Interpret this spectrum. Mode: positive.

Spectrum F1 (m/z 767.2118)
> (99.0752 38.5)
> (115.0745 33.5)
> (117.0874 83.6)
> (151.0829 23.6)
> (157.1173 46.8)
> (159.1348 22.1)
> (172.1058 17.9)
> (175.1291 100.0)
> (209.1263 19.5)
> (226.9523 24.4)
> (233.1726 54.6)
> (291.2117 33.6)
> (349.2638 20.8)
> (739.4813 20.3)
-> By mass alone: 115.0745 C6H11O2+. Formula: undetermined. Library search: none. Eluted at 662 s.

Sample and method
Organism or sample type: Mus musculus
Instrument: maXis
Strain: C57BL/6NHsd
Material: feces
Title: Letrozole Treated Mice Fecal Metabolome
Repository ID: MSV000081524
